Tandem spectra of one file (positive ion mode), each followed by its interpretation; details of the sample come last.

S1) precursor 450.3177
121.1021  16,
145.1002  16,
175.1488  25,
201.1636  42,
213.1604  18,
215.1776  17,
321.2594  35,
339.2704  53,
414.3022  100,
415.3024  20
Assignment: The ion is C26H44NO5+. This scan alone may not settle the call. tR 3.7 min.

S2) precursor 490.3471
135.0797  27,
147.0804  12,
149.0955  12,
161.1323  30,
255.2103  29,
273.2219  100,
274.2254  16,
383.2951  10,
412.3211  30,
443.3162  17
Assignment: C29H48NO5+; most likely C29H47NO5 as [M+H]+. No structure assigned. Likely class: Steroids and steroid derivatives. (p = 0.95). tR 2.9 min.
Chance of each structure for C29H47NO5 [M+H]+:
  CC(=O)OC1CC(CO)CNC12OC1CC3C4CCC5CC(O)CCC5(C)C4CCC3(C)C1C2C (in silico), p=10%
  none of these, p=90%

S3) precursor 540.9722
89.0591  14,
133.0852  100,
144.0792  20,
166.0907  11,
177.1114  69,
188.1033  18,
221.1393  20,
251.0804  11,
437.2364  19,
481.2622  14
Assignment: Fragments with one fitting formula: 133.0852 C6H13O3+, 89.0591 C4H9O2+. Often a marker: 133.0852 (polyethylene glycol unit); isomers are possible. tR 2.6 min.

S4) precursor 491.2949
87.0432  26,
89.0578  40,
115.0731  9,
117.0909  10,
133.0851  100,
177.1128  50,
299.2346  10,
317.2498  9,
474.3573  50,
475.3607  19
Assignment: Fragments with one fitting formula: 117.0909 C6H13O2+, 87.0432 C4H7O2+. tR 2.6 min.

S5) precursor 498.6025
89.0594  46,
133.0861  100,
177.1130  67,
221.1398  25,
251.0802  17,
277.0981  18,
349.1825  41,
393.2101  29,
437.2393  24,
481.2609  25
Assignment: Fragments with one fitting formula: 89.0594 C4H9O2+. Often a marker: 89.0594 (polyethylene glycol unit); isomers are possible. tR 2.6 min.

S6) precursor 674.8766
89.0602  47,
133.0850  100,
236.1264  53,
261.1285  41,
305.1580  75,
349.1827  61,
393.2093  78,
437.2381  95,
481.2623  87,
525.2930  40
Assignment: No annotation. tR 2.2 min.

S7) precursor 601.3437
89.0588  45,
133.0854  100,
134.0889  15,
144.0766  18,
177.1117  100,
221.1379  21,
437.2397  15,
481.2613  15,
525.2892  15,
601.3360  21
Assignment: Fragments with one fitting formula: 144.0766 C5H10N3O2+, 133.0854 C6H13O3+, 89.0588 C4H9O2+. Often a marker: 133.0854 (polyethylene glycol unit), 89.0588 (polyethylene glycol unit); isomers are possible. tR 2.7 min.

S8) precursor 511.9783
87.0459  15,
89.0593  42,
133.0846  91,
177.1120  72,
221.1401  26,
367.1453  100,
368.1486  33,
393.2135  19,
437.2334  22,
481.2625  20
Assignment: Fragments with one fitting formula: 89.0593 C4H9O2+. Often a marker: 89.0593 (polyethylene glycol unit); isomers are possible. tR 2.6 min.

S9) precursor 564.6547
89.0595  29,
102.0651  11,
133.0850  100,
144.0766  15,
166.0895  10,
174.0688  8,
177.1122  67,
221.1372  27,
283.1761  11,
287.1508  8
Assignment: Fragments with one fitting formula: 89.0595 C4H9O2+. Often a marker: 89.0595 (polyethylene glycol unit); isomers are possible. tR 2.7 min.

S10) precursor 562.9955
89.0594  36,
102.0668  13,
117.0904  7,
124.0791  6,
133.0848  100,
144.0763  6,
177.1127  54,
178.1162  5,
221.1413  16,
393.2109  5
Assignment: Fragments with one fitting formula: 144.0763 C5H10N3O2+, 117.0904 C6H13O2+, 89.0594 C4H9O2+. Often a marker: 89.0594 (polyethylene glycol unit); isomers are possible. tR 2.7 min.

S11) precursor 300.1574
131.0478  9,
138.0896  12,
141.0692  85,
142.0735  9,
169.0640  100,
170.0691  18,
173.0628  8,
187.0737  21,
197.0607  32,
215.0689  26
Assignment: Fragments with one fitting formula: 141.0692 C11H9+. tR 3.2 min.

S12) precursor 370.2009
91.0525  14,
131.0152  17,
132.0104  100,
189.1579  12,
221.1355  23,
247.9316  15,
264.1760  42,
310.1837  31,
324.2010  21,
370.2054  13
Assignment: Tentative composition C19H32NO4S+. (p = 0.62). tR 3.6 min.

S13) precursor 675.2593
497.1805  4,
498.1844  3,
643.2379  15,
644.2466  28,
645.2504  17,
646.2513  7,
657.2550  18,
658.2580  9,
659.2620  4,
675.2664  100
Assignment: Precursor loses CH4O to 643.2379. tR 4.0 min.

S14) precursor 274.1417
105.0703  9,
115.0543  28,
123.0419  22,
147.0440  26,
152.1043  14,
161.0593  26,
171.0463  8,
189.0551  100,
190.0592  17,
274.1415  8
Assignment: No confident match or formula. tR 2.8 min.

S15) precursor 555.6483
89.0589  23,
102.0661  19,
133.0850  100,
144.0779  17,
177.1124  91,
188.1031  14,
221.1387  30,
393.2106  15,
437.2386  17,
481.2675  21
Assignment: Fragments with one fitting formula: 102.0661 C3H8N3O+, 89.0589 C4H9O2+. Often a marker: 89.0589 (polyethylene glycol unit); isomers are possible. tR 2.7 min.

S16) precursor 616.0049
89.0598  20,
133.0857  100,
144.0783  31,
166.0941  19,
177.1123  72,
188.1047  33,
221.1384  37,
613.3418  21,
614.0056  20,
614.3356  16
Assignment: Fragments with one fitting formula: 133.0857 C6H13O3+, 89.0598 C4H9O2+. Often a marker: 133.0857 (polyethylene glycol unit), 89.0598 (polyethylene glycol unit); isomers are possible. tR 2.7 min.

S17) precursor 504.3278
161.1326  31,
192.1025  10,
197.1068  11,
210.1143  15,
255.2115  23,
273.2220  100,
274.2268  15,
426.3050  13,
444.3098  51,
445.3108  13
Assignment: Precursor loses C2H4O2 to 444.3098. tR 3.2 min.

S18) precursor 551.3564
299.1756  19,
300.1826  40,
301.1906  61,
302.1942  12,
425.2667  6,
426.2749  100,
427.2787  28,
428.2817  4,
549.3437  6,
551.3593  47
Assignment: Tentative composition C32H47N4O4+. (p = 0.50). tR 3.0 min.

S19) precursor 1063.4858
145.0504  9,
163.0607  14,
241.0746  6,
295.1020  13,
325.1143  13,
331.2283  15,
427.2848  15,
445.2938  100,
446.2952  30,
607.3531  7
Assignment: C50H79O24+; most likely C50H78O24 as [M+H]+. No structure assigned. Likely class: Steroids and steroid derivatives. This scan alone may not settle the call. (p = 0.90). tR 3.3 min.
Chance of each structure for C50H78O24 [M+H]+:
  CC1CCC2(OC1)OC1CC3C4CCC5CC(OC6OC(CO)C(OC7OC(CO)C(O)C(OC8OCC(O)C(O)C8O)C7OC7OC(CO)C(O)C(O)C7O)C(O)C6O)C(O)CC5(C)C4=CC(=O)C3(C)C1C2C, p=30%
  none of these, p=70%

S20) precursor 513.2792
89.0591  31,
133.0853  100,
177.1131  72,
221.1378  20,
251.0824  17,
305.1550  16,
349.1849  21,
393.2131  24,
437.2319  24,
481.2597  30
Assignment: Fragments with one fitting formula: 133.0853 C6H13O3+, 89.0591 C4H9O2+. Often a marker: 133.0853 (polyethylene glycol unit), 89.0591 (polyethylene glycol unit); isomers are possible. tR 2.6 min.

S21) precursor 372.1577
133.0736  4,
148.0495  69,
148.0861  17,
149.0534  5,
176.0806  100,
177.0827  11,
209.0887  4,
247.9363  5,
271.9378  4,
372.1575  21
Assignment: Fragments with one fitting formula: 148.0861 C8H10N3+, 148.0495 C7H6N3O+. tR 2.1 min.

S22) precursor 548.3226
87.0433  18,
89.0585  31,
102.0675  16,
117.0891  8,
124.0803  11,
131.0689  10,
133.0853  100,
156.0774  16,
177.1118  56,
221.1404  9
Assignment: Tentative composition C23H50NO13+. (p = 0.58). tR 2.7 min.
Chance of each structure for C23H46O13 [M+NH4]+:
  O=C(O)CCOCCOCCOCCOCCOCCOCCOCCOCCOCCOCCO, p=21%
  COC(=O)COCCOCCOCCOCCOCCOCCOCCOCCOCCOCCO, p=9%
  none of these, p=70%

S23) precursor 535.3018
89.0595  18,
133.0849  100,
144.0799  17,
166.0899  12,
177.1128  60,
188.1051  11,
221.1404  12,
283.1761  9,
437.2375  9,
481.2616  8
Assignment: Fragments with one fitting formula: 144.0799 C10H10N+, 89.0595 C4H9O2+. Often a marker: 89.0595 (polyethylene glycol unit); isomers are possible. tR 2.6 min.

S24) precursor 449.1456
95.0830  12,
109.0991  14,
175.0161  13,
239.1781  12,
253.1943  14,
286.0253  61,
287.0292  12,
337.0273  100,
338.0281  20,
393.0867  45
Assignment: Precursor loses C4H8 to 393.0867. tR 3.5 min.

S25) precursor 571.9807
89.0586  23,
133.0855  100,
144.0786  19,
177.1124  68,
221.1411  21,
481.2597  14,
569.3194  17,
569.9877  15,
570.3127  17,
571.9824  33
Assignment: Fragments with one fitting formula: 133.0855 C6H13O3+. Often a marker: 133.0855 (polyethylene glycol unit); isomers are possible. tR 2.7 min.

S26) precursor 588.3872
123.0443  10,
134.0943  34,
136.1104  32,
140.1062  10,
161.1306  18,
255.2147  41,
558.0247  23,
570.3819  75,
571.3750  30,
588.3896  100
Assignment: Fragments with one fitting formula: 140.1062 C8H14NO+. tR 2.1 min.

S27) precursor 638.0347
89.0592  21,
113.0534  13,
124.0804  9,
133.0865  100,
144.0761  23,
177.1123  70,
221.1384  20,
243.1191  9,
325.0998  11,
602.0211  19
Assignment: Fragments with one fitting formula: 144.0761 C5H10N3O2+, 89.0592 C4H9O2+. Often a marker: 89.0592 (polyethylene glycol unit); isomers are possible. tR 2.8 min.

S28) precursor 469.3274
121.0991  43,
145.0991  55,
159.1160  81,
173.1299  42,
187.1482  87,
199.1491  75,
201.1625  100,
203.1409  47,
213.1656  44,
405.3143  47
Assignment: Precursor loses CH2O2 + H2O to 405.3143. The ion is C30H45O4+. This scan alone may not settle the call. tR 3.3 min.

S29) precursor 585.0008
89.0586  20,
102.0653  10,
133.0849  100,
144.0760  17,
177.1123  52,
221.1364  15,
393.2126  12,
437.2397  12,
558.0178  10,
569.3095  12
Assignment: Fragments with one fitting formula: 144.0760 C5H10N3O2+, 102.0653 C3H8N3O+. tR 2.7 min.

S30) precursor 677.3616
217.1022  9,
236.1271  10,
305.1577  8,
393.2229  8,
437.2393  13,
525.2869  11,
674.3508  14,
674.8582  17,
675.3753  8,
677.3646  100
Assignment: No annotation. tR 2.2 min.

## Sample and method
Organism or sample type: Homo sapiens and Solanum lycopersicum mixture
MS platform: maXis
Serum percent: 20
Extract: 70/30 methanol/water, SPE Oasis HLB
Material: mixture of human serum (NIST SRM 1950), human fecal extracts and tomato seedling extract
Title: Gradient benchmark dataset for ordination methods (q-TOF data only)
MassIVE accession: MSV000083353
